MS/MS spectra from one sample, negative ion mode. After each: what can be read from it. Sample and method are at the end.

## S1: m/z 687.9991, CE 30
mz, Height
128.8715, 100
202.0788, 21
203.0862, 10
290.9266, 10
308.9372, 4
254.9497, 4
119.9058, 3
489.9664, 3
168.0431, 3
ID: Likely inorganic or metal-containing ion. Estimated probability 0.80. RT 203 s.

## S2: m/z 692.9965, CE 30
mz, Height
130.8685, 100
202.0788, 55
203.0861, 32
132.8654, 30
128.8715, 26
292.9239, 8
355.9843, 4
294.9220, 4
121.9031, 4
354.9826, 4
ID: Likely inorganic or metal-containing ion. Estimated probability 0.80. The spectrum may be mixed. RT 203 s.

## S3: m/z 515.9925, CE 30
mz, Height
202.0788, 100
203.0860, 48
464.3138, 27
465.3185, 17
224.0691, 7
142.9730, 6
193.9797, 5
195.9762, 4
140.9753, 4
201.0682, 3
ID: Likely copper adduct ion: CuC15H16N3O12Na-. Estimated probability 0.76. The spectrum may be mixed. RT 203 s.

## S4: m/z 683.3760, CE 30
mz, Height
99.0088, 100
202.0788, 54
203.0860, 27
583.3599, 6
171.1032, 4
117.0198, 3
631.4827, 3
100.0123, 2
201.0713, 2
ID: Tentative formulas, best first: C34H55N2O12- (score 0.40, explains 82%). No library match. RT 204 s.

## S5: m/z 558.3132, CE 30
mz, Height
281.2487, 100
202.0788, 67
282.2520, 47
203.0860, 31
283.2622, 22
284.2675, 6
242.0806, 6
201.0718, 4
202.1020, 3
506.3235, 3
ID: Likely the lipid LPC 18:1 (C26H52NO7P, [M+Cl]-). What was isolated is the M+2 isotope of that ion. Estimated probability 0.74. RT 205 s.

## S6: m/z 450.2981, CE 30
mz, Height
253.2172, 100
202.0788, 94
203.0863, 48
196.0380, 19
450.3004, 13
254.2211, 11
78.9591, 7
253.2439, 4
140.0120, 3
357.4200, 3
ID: Tentative formulas, best first: C22H45NO6P- (score 0.87, explains 71%). If right, neutral C22H46NO6P, [M-H]-. If C22H45NO6P-: main product ions: 253.2172 C16H29O2-, 196.0380 C5H11NO5P-, 78.9591 O3P-. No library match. The spectrum may be mixed. RT 205 s.

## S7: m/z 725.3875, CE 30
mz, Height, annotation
202.0788, 100, 
203.0862, 52, 
171.1025, 49, C9H15O3-
255.2326, 41, C16H31O2-
725.3885, 38, C34H62O14P- (precursor)
241.0116, 35, C6H10O8P-
391.2236, 17, 
553.2745, 15, 
152.9964, 13, C3H6O5P-
223.0015, 8, C6H8O7P-
ID: Likely the lipid PI 25:1;O (C34H63O14P, [M-H]-). Estimated probability 0.76. RT 206 s.

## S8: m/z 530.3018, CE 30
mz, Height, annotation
255.2330, 100, C16H31O2-
256.2363, 8, 
480.3094, 6, 
202.0788, 5, 
242.0797, 3, 
305.2482, 3, 
203.0858, 3, 
253.2171, 3, 
ID: Likely the lipid LPC 16:0 (C24H50NO7P, [M+Cl]-). Estimated probability 0.77. RT 207 s.

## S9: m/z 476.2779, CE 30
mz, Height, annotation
202.0788, 100, 
279.2330, 96, C18H31O2-
203.0864, 52, 
280.2382, 12, 
202.1022, 5, 
201.0706, 4, 
279.1945, 4, 
322.8663, 3, 
62.9711, 3, 
213.8836, 3, 
ID: Tentatively the lipid LPE 18:2 (C23H44NO7P, [M-H]-). Estimated probability 0.63. RT 207 s.

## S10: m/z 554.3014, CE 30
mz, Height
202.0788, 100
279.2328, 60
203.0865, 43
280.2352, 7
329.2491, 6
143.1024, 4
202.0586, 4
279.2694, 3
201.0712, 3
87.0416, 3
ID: Formula: undetermined. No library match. RT 207 s.

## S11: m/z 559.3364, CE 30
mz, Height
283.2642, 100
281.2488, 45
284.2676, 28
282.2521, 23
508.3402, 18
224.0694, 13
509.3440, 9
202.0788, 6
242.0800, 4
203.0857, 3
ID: Tentatively the lipid LPC 18:0 (C26H54NO7P, [M+Cl]-). What was isolated is the M+1 isotope of that ion. Estimated probability 0.63. RT 208 s.

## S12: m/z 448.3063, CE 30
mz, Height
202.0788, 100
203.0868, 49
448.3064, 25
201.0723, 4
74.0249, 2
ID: Tentative formulas, best first: C26H42NO5- (score 0.79, explains 80%). If right, neutral C26H43NO5, [M-H]-. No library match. RT 208 s.

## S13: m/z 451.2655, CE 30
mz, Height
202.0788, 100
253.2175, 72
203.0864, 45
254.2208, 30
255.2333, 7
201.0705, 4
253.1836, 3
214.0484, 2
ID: Tentatively the lipid LPE 16:1 (C21H42NO7P, [M-H]-). What was isolated is the M+1 isotope of that ion. Estimated probability 0.55. RT 208 s.

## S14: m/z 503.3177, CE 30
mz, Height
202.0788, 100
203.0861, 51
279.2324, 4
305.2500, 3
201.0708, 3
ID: Tentative formulas, best first: C33H43O4- (score 0.15, explains 83%). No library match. RT 209 s.

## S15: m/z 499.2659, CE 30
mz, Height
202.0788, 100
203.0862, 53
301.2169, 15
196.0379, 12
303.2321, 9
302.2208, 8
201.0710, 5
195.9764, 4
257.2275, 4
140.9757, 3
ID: Tentatively the lipid LPE 20:5 (C25H42NO7P, [M-H]-). What was isolated is the M+1 isotope of that ion. Estimated probability 0.64. The spectrum may be mixed. RT 209 s.

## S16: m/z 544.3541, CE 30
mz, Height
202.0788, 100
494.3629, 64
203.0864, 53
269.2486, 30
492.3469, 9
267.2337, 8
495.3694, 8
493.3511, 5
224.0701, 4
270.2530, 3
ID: Tentative formulas, best first: C26H56ClNO6P- (score 0.21, explains 81%). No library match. RT 209 s.

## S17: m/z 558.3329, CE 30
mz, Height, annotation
283.2642, 100, C18H35O2-
281.2487, 69, C18H33O2-
282.2521, 26, 
508.3398, 23, 
224.0694, 18, 
202.0788, 17, 
506.3250, 11, 
203.0859, 9, 
284.2676, 9, 
507.3292, 6, 
ID: Tentatively the lipid LPC 18:0 (C26H54NO7P, [M+Cl]-). Estimated probability 0.66. RT 210 s.

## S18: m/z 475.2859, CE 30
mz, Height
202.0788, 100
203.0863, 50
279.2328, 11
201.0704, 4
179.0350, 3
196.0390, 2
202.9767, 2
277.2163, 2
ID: Tentative formulas, best first: C31H39O4- (score 0.66, explains 83%). If right, neutral C31H40O4, [M-H]-. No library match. RT 210 s.

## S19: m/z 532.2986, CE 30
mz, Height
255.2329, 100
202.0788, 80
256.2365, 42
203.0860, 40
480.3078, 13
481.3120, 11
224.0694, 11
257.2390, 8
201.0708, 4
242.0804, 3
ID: Tentatively the lipid LPC 16:0 (C24H50NO7P, [M+Cl]-). What was isolated is the M+2 isotope of that ion. Estimated probability 0.65. RT 210 s.

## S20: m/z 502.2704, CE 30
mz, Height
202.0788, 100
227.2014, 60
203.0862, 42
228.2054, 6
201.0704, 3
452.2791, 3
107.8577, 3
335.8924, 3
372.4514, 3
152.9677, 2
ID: Tentative formulas, best first: C21H46NO8P2- (score 0.59, explains 78%); C22H46ClNO7P- (score 0.16, explains 74%). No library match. RT 211 s.

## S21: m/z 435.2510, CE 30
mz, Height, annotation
202.0788, 100, 
152.9959, 92, C3H6O5P-
203.0868, 54, 
78.9593, 13, O3P-
171.0066, 8, C3H8O6P-
202.1021, 6, 
140.9759, 5, 
126.1130, 3, 
341.7039, 3, 
62.0631, 3, 
ID: Tentative composition C21H40O7P-. May be an in-source fragment. Estimated probability 0.86. RT 212 s.

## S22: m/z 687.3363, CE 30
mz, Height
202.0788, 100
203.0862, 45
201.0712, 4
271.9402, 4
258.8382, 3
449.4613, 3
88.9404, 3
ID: Tentative formulas, best first: C37H51O12- (score 0.10, explains 72%). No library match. RT 213 s.

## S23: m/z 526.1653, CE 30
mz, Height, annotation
192.0485, 100, C10H10NOS-
74.0069, 60, C2H4NS-
236.0383, 34, C11H10NO3S-
152.9956, 23, 
127.0876, 21, C6H11N2O-
158.0610, 20, C10H8NO-
245.1293, 12, C14H17N2O2-
202.0788, 12, 
117.9967, 10, C3H4NO2S-
232.1087, 8, C12H14N3O2-
ID: Ion C26H28N3O7S-, likely [M-H]- of C26H29N3O7S; structure open. Estimated probability 0.74. RT 213 s.

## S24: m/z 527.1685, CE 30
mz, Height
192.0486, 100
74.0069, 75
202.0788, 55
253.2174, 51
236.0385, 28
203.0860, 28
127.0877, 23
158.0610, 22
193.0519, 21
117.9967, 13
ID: Ion C26H28N3O7S-, likely [M-H]- of C26H29N3O7S; structure open. What was isolated is the M+1 isotope of that ion. Estimated probability 0.70. RT 213 s.

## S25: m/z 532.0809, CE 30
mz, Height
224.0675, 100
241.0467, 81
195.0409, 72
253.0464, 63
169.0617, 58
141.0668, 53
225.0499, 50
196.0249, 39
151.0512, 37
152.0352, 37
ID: Tentative formulas, best first: C15H23N3O16P- (score 0.11, explains 97%). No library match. RT 214 s.

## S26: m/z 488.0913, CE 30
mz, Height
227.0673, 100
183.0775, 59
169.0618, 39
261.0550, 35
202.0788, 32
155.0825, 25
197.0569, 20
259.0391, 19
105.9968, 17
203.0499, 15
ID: Formula: undetermined. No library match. RT 214 s.

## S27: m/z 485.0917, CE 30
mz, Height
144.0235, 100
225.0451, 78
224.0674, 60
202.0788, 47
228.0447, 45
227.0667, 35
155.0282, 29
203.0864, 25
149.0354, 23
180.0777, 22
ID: Tentative formulas, best first: C25H17N4O5S- (score 0.15, explains 96%). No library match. RT 214 s.

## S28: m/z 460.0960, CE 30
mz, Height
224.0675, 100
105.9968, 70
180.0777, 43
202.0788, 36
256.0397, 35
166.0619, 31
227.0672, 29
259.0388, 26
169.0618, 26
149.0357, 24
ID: Formula: undetermined. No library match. RT 214 s.

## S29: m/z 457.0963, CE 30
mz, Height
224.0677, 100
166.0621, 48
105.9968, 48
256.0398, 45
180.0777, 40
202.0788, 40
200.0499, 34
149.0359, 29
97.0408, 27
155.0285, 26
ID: Formula: undetermined. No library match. RT 214 s.

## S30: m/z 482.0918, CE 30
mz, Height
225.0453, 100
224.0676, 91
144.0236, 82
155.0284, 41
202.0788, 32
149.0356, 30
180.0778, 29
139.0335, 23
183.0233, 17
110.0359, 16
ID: Formula: undetermined. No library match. RT 214 s.

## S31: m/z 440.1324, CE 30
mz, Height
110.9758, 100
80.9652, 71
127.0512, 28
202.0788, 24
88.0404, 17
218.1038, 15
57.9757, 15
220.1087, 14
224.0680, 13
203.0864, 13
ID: Formula: undetermined. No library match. RT 214 s.

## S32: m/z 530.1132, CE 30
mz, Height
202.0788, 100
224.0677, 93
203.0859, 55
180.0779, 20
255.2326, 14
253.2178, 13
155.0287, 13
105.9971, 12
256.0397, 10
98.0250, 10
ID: Tentative formulas, best first: C17H30N3O10P2S- (score 0.58, explains 100%). If C17H30N3O10P2S-: fragments: 253.2178 C16H29O2-, 180.0779 C8H10N3O2-, 155.0287 C6H7N2OS-, 105.9971 C2H4NO2S-, 98.0250 C4H4NO2-. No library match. RT 214 s.

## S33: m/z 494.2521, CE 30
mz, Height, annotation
152.9958, 100, C3H6O5P-
202.0788, 24, 
407.2208, 14, C19H36O7P- (loss of C3H5NO2)
203.0860, 12, 
78.9589, 10, O3P-
171.0066, 5, C3H8O6P-
180.8591, 4, 
283.2637, 3, 
225.0515, 3, 
408.2245, 2, 
ID: Likely the lipid LPS 16:1 (C22H42NO9P, [M-H]-). Estimated probability 0.87. RT 215 s.

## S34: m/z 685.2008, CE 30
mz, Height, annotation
229.1346, 100, C14H17N2O-
192.0488, 59, C10H10NOS-
202.0788, 49, 
140.0352, 44, C6H6NO3-
236.0385, 38, C11H10NO3S-
203.0860, 25, 
74.0070, 20, C2H4NS-
307.1120, 18, 
255.1134, 16, 
158.0612, 15, C10H8NO-
ID: [M-H]- of C32H38N4O9S2; a weak lead is CC1(C)SC(C(NC(=O)Cc2ccccc2)C(=O)N2C(C(NC(=O)Cc3ccccc3)C(=O)O)SC(C)(C)C2C(=O)O)NC1C(=O)O or something close to it. Estimated probability 0.50. RT 215 s.
Ranked candidates for C32H38N4O9S2 [M-H]-: 0.29 CC1(C)SC(C(NC(=O)Cc2ccccc2)C(=O)N2C(C(NC(=O)Cc3ccccc3)C(=O)O)SC(C)(C)C2C(=O)O)NC1C(=O)O; 0.28 CC1(C)SC(C(NC(=O)Cc2ccccc2)C(=O)O)NC1C(=O)N1C(C(NC(=O)Cc2ccccc2)C(=O)O)SC(C)(C)C1C(=O)O; 0.43 other

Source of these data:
Mass spectrometer: Thermo Orbitrap Exploris 120
Preparation in this study: Cells scraped in cold 80% methanol, sonicated, dried under nitrogen, reconstituted; HILIC (BEH Amide) negative-mode Orbitrap Exploris 120, m/z 70-1050, MS2 HCD; pooled QC injected every 10 runs.
Run details: run type: pooled QC; material: Tumor cells; chromatography: HILIC; ACQUITY UPLC BEH Amide (150 x 2.1 mm, 1.7 μm)
Data set: Comparative Untargeted Metabolomics of TIGAR-Knockout and Control HT29 CL.16E Cells
